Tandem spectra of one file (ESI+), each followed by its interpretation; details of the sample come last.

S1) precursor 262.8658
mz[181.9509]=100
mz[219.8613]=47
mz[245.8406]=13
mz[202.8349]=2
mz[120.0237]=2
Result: Likely inorganic or metal-containing ion. Confidence 0.80. Retention time: 734 s.

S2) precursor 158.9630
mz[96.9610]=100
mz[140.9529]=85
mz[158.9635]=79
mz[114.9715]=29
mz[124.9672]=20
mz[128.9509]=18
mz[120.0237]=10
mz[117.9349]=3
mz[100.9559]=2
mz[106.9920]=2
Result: Likely inorganic or metal-containing ion. Confidence 0.80. Retention time: 737 s.

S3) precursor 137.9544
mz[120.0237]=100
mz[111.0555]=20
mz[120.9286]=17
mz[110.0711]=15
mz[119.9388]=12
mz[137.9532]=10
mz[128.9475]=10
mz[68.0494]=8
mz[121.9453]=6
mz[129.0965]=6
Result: Best ion formula, uncertain: C2H5BrNO+. Some main peaks are unassigned, so the spectrum may be mixed. Retention time: 754 s.

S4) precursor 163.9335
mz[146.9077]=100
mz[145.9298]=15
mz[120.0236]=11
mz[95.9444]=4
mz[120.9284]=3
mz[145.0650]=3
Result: Best ion formula, uncertain: C3H3BrNO2+. Confidence 0.75. Retention time: 760 s.
Peak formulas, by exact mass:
  146.9077 C3BrO2+ (NH3 lost)

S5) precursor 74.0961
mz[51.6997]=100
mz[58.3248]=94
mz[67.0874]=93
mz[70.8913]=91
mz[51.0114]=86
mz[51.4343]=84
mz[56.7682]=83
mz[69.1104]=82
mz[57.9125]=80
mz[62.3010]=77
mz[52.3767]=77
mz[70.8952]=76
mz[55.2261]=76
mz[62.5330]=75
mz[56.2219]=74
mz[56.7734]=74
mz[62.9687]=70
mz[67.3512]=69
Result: Best ion formula, uncertain: C4H12N+. Some main peaks are unassigned, so the spectrum may be mixed. Retention time: 767 s.

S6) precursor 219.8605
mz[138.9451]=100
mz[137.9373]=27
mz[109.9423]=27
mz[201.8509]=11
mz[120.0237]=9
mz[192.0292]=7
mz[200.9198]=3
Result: Likely inorganic or metal-containing ion. Confidence 0.80. Retention time: 768 s.

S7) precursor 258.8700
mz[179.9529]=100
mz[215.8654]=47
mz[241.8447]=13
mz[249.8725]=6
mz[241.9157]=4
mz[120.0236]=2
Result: Likely inorganic or metal-containing ion. Confidence 0.80. Retention time: 784 s.

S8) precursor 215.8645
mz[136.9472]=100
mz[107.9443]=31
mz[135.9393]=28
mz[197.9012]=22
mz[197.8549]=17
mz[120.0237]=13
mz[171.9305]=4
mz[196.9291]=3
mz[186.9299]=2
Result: Likely inorganic or metal-containing ion. Confidence 0.80. Retention time: 785 s.

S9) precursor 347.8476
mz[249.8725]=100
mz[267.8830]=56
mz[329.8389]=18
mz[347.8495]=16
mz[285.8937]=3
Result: Likely inorganic or metal-containing ion. Confidence 0.80. Retention time: 788 s.

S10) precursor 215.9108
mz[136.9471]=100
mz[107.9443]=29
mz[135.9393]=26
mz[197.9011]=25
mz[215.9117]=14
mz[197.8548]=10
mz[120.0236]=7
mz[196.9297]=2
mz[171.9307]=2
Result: Likely inorganic or metal-containing ion. Confidence 0.80. Retention time: 789 s.

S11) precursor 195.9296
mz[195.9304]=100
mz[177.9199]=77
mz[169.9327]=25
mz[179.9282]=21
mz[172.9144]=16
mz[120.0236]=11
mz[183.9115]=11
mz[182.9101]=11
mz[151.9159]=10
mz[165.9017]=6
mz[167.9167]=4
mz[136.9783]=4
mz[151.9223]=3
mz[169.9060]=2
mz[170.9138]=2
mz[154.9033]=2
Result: Likely inorganic or metal-containing ion. Confidence 0.80. Retention time: 790 s.

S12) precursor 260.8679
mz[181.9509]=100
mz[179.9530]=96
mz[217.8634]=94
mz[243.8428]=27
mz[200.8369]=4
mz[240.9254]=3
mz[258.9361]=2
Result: Likely inorganic or metal-containing ion. Confidence 0.80. Retention time: 793 s.

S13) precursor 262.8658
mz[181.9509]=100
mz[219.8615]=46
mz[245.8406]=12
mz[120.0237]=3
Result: Likely inorganic or metal-containing ion. Confidence 0.80. Retention time: 796 s.

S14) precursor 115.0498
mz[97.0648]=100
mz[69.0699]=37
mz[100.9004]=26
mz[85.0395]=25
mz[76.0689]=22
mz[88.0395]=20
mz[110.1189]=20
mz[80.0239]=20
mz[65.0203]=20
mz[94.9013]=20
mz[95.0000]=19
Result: Best ion formula, uncertain: C4H7N2O2+. Some main peaks are unassigned, so the spectrum may be mixed. Retention time: 799 s.

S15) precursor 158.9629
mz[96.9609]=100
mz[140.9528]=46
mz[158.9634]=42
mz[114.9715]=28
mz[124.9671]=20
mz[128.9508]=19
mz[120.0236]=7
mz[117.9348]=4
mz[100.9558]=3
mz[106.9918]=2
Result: Likely inorganic or metal-containing ion. Confidence 0.80. Retention time: 799 s.

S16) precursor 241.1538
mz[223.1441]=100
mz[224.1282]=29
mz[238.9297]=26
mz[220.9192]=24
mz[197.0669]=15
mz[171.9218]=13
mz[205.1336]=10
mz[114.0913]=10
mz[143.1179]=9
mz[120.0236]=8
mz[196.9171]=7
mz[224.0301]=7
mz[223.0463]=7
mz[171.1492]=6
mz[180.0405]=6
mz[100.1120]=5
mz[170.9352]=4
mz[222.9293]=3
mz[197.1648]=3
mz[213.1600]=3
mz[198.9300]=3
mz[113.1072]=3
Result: C12H21N2O3+; most likely C12H20N2O3 as [M+H]+. No structure assigned. A better scan would help confirm this. Confidence 0.81. Retention time: 810 s.
Peak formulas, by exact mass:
  224.1282 C12H18NO3+ (NH3 lost)
  223.1441 C12H19N2O2+ (H2O lost)
  205.1336 C12H17N2O+ (2 H2O lost)
  171.1492 C9H19N2O+ (C3H2O2 lost)
  143.1179 C7H15N2O+ (C5H6O2 lost)
  114.0913 C6H12NO+
  100.1120 C6H14N+

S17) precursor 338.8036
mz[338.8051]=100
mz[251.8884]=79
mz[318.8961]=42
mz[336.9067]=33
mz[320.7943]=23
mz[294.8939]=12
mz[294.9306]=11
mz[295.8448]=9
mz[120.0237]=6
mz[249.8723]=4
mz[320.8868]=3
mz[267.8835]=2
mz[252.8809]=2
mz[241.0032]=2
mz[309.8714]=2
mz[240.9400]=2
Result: Likely inorganic or metal-containing ion. Confidence 0.80. Retention time: 811 s.

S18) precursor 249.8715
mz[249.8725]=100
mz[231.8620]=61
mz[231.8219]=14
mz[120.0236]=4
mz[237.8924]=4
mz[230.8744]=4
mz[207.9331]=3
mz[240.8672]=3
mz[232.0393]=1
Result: Likely inorganic or metal-containing ion. Confidence 0.80. Retention time: 819 s.

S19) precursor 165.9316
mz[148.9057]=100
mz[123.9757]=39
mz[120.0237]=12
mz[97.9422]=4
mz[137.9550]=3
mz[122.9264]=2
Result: Best ion formula, uncertain: C3H5BrNS+. Confidence 0.54. Retention time: 820 s.
Peak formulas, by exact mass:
  148.9057 C3H2BrS+ (NH3 lost)

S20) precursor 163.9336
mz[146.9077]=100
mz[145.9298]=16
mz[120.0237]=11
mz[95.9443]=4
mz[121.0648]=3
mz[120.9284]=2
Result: Best ion formula, uncertain: C3H3BrNO2+. Confidence 0.75. Retention time: 821 s.
Peak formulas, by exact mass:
  146.9077 C3BrO2+ (NH3 lost)

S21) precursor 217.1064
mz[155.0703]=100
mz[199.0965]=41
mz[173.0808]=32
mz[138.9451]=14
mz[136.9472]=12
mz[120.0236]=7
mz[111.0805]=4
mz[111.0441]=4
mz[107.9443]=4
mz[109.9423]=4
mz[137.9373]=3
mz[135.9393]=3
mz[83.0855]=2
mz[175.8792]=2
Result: Best ion formula, uncertain: C10H17O5+. This spectrum alone may not be enough to confirm it. Confidence 0.76. Retention time: 825 s.
Ranked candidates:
  bis(2-hydroxyethyl) hexanedioate, O=C(CCCCC(=O)OCCO)OCCO as [M+H-H2O]+, p=10%
  Lactone G (AA-DEG), O=C1CCCCC(=O)OCCOCCO1 as [M+H]+, p=10%
  6-[2-(2-hydroxyethoxy)ethoxy]-6-oxohexanoic acid, O=C(O)CCCCC(=O)OCCOCCO as [M+H-H2O]+, p=7%
  something else, p=73%
Peak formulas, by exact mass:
  199.0965 C10H15O4+ (H2O lost)
  173.0808 C8H13O4+ (C2H4O lost)
  155.0703 C8H11O3+ (C2H6O2 lost)

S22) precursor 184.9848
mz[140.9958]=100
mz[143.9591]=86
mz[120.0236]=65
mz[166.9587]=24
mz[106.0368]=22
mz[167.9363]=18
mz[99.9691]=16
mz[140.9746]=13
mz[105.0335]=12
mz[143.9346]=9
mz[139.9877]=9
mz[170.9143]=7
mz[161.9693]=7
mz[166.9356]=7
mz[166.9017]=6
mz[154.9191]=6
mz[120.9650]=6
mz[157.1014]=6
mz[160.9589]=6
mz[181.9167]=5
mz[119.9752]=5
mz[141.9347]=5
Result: Likely inorganic or metal-containing ion. Confidence 0.80. Retention time: 826 s.

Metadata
Source given for the study: environmental samples
Acquired on: LTQ Orbitrap Velos Pro
Health: hydraulic fracturing unimpacted
Microcosm type: biotic
Material: stream water
Time: day 21
Treatment: DBNPA biocide
Setting: East Elk stream
Dataset: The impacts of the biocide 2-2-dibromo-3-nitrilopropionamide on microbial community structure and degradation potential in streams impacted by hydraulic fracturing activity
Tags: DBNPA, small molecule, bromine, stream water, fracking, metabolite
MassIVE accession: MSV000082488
